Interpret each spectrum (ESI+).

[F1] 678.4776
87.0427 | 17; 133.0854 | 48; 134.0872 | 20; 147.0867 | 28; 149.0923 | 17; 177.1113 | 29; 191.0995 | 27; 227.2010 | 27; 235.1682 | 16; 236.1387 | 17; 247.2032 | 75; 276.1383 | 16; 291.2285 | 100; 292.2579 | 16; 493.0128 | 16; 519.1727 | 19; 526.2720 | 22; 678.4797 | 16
C35H68NO11+; most likely C35H64O11 as [M+NH4]+. No structure assigned. Retention time: 438 s.

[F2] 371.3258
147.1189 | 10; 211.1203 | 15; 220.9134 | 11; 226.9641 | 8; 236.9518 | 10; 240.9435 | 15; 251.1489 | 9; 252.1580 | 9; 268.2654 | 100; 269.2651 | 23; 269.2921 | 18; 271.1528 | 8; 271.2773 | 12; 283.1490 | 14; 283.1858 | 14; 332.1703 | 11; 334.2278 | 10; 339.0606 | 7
Ion formula probably C21H43N2O3+. Some main peaks are unassigned, so the spectrum may be mixed. Retention time: 363 s.

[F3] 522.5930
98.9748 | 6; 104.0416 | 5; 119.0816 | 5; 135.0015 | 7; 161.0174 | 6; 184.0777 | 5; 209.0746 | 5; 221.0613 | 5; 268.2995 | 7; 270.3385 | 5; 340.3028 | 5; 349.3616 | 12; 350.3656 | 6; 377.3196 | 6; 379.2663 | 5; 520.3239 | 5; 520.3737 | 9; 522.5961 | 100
Ion formula probably C36H76N+. This scan alone may not settle the call. Retention time: 516 s.

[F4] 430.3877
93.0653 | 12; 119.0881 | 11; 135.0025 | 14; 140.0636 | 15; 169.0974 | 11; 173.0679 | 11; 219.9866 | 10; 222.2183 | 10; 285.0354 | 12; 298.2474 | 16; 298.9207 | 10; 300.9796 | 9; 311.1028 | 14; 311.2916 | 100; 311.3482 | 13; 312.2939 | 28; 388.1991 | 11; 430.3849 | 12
Ion formula probably C25H52NO4+. Some main peaks are unassigned, so the spectrum may be mixed. Retention time: 463 s.

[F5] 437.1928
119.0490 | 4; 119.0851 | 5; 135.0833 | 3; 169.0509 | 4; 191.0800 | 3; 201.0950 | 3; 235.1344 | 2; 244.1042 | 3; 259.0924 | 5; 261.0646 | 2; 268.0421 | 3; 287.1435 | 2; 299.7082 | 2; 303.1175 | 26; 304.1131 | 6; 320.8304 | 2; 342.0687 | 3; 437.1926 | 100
Ion formula probably C24H30NaO6+. Retention time: 361 s.

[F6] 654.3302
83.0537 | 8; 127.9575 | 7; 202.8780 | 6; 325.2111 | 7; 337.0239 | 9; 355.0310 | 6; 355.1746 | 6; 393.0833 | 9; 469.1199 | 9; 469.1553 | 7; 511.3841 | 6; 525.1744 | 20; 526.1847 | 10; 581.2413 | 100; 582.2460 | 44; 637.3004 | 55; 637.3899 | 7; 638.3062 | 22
Ion formula probably C33H54NO8P2+. The call may need more than this one scan. Retention time: 515 s.

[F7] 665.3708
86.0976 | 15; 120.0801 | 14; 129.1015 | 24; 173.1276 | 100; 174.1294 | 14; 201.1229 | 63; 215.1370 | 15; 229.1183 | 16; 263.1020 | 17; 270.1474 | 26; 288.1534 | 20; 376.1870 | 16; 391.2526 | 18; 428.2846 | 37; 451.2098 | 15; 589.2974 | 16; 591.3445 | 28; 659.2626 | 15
Fragments with one fitting formula: 120.0801 C8H10N+. No confident formula. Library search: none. Retention time: 271 s.

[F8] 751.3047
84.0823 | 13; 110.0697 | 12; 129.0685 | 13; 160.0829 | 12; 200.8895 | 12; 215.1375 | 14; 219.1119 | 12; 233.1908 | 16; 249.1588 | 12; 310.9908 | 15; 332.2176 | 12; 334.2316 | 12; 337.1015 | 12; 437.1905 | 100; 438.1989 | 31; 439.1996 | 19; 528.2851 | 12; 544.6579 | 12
No confident formula. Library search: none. Retention time: 357 s.

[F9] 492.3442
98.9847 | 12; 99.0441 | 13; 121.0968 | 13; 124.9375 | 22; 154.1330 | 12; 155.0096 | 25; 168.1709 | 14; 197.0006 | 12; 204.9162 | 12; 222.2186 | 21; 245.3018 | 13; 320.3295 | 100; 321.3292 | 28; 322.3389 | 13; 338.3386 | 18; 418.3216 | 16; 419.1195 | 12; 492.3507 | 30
Ion formula probably C25H51NO6P+. Retention time: 459 s.

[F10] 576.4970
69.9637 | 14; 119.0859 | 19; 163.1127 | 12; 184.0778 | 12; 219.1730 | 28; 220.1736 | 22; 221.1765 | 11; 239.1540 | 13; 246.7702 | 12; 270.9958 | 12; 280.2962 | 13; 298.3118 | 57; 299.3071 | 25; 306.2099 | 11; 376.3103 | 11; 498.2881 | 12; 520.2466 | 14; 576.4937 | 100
Fragments with one fitting formula: 163.1127 C11H15O+, 119.0859 C9H11+. No confident formula. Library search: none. Retention time: 514 s.

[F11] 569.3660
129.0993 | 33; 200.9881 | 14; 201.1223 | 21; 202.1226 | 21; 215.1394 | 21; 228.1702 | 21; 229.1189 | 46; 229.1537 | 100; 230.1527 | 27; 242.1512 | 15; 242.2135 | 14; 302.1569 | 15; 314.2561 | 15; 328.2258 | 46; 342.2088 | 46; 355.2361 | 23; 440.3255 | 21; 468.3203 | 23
Ion formula probably C27H49N6O7+. This scan alone may not settle the call. Retention time: 269 s.
Fragment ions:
- m/z 200.9881 C4HN4O6+
- m/z 201.1223 C9H17N2O3+
- m/z 202.1226 C13H16NO+
- m/z 215.1394 C10H19N2O3+
- m/z 228.1702 C11H22N3O2+
- m/z 229.1537 C11H21N2O3+
- m/z 302.1569 C12H22N4O5+•
- m/z 314.2561 C15H32N5O2+
- m/z 328.2258 C21H30NO2+

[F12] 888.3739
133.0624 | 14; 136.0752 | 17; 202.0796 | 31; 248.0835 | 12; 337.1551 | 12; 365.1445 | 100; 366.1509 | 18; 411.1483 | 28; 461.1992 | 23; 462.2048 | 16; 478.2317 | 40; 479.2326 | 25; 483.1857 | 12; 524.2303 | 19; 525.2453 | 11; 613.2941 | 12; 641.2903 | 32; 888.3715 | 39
C39H54N9O15+; most likely C39H53N9O15 as [M+H]+. No structure assigned. Retention time: 194 s.
Candidates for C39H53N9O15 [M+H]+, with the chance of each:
- CC(C)CC(NC(=O)C(Cc1ccc(O)cc1)NC(=O)C(CC(N)=O)NC(=O)C(N)CO)C(=O)NC(Cc1ccc(O)cc1)C(=O)NC(CC(=O)O)C(=O)NC(CC(N)=O)C(=O)O (in silico) 0.15
- other 0.85
Fragment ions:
- m/z 133.0624 C7H7N3+•
- m/z 136.0752 C8H10NO+
- m/z 337.1551 C20H21N2O3+
- m/z 888.3715 C39H54N9O15+ (precursor)

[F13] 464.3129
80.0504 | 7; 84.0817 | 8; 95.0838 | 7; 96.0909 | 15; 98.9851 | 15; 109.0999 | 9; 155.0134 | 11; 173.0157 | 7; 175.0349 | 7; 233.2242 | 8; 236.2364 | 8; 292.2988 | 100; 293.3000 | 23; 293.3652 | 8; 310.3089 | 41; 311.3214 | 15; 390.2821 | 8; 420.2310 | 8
C23H47NO6P+; most likely C23H46NO6P as [M+H]+. No structure assigned. Retention time: 419 s.
Fragment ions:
- m/z 80.0504 C5H6N+
- m/z 84.0817 C5H10N+
- m/z 98.9851 H4O4P+
- m/z 236.2364 C16H30N+
- m/z 292.2988 C20H38N+
- m/z 310.3089 C20H40NO+

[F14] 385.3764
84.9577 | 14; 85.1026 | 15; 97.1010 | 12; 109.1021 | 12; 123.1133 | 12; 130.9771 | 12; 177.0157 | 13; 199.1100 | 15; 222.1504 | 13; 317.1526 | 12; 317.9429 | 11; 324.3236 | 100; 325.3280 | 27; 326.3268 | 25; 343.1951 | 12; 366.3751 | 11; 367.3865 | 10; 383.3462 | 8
Fragments with one fitting formula: 109.1021 C8H13+, 97.1010 C7H13+. No confident formula. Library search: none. Retention time: 447 s.

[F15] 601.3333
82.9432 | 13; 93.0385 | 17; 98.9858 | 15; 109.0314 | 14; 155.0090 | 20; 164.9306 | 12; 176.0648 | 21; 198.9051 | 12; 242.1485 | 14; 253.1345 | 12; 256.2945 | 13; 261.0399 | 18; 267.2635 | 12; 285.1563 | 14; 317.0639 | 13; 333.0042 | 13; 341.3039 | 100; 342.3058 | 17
A weak lead: LPI 18:0, C27H53O12P, [M+H]+. Retention time: 431 s.

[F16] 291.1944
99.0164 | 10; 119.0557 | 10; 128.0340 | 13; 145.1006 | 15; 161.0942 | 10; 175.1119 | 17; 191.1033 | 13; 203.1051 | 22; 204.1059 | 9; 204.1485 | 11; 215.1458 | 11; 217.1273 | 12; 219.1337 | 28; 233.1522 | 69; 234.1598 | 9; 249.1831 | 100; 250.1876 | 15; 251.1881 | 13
Ion formula probably C18H27O3+. Retention time: 390 s.
Fragment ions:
- m/z 145.1006 C11H13+
- m/z 175.1119 C12H15O+
- m/z 233.1522 C15H21O2+ loss of C3H6O
- m/z 249.1831 C16H25O2+ loss of C2H2O

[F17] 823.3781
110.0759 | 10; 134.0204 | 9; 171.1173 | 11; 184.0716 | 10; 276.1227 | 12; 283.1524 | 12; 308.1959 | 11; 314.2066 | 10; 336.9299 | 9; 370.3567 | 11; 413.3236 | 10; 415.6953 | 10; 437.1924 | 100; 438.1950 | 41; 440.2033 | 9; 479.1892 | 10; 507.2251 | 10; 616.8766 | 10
Fragments with one fitting formula: 171.1173 C13H15+. No confident formula. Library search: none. Retention time: 359 s.

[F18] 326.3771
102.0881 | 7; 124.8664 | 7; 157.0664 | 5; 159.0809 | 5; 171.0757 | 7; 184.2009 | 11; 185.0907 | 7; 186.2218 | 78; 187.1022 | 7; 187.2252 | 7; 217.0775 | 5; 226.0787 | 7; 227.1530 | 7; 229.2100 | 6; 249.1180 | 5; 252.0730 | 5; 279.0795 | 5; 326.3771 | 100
Tentatively Didecyl-dimethylammonium, CCCCCCCCCC[N+](C)(C)CCCCCCCCCC or a related isomer (C22H48N, [M]+). Class: Organonitrogen compounds. Retention time: 455 s.
Candidates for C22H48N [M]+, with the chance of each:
- Didecyl-dimethylammonium, CCCCCCCCCC[N+](C)(C)CCCCCCCCCC 0.56
- other 0.44
Fragment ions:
- m/z 186.2218 C12H28N+
- m/z 326.3771 C22H48N+ (precursor)

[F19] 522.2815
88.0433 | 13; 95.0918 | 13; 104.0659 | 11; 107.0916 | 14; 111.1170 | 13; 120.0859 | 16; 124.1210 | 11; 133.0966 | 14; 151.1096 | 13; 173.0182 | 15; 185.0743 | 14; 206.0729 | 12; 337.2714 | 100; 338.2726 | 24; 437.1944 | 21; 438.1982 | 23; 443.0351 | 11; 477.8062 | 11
A weak lead: LPS 18:2, C24H44NO9P, [M+H]+. Retention time: 377 s.
Fragment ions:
- m/z 111.1170 C8H15+
- m/z 337.2714 C21H37O3+
- m/z 437.1944 C19H34O9P+ loss of C5H11N

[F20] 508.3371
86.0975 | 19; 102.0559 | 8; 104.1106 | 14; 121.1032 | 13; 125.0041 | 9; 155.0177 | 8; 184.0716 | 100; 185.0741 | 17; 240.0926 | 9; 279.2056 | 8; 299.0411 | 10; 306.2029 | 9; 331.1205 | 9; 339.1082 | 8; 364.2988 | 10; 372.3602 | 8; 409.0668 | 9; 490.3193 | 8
Ion formula probably C25H51NO7P+. Retention time: 394 s.

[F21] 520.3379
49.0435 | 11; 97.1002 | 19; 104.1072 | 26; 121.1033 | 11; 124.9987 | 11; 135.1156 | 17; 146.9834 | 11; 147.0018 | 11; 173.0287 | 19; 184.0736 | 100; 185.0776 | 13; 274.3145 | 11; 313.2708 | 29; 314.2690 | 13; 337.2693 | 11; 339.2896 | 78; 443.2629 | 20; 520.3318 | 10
Ion formula probably C26H51NO7P+. Class: Glycerophospholipids. Retention time: 399 s.
Fragment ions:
- m/z 97.1002 C7H13+
- m/z 104.1072 C5H14NO+
- m/z 124.9987 C2H6O4P+
- m/z 135.1156 C10H15+
- m/z 146.9834 C4H4O4P+
- m/z 184.0736 C5H15NO4P+
- m/z 314.2690 C18H36NO3+
- m/z 339.2896 C21H39O3+

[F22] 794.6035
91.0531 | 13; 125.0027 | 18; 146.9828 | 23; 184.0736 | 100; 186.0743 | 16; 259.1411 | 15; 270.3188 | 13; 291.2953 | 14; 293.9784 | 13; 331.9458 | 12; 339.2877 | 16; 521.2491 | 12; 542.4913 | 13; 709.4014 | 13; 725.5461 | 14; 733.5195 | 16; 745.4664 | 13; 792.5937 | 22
Probably PC O-38:5, C46H84NO7P, as [M+H]+. Retention time: 478 s.

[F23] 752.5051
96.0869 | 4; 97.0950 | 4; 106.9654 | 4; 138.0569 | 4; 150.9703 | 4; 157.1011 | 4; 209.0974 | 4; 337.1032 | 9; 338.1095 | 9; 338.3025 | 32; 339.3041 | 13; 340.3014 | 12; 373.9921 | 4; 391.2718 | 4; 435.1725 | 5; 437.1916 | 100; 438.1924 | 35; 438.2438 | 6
Tentative formulas, best first: C36H76NNaO11P+ (84% of fragment height). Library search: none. Retention time: 386 s.

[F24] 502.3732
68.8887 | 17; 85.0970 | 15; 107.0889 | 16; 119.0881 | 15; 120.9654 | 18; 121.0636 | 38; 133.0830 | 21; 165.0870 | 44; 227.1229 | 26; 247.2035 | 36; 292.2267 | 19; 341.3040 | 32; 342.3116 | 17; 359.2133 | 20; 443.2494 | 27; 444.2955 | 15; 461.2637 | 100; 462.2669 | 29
Ion formula probably C27H52NO7+. Some main peaks are unassigned, so the spectrum may be mixed. Retention time: 441 s.

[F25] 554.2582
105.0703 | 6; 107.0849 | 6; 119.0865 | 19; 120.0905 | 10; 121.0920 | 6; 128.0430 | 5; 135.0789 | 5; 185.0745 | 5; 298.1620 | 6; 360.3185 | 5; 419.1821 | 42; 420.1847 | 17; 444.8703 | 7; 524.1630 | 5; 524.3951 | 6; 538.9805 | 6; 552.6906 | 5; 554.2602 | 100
Fragments with one fitting formula: 119.0865 C9H11+, 107.0849 C8H11+, 105.0703 C8H9+. No confident formula. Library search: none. Retention time: 512 s.

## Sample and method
Organism or sample type: Homo sapiens
Instrument: maXis
Study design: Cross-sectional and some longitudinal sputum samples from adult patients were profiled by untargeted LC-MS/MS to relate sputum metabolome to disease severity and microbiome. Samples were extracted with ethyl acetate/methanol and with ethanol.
Material: sputum
Method: C18 reversed-phase, positive ESI, maXis qTOF
Project: Cross Sectional CF Sputum Samples
MassIVE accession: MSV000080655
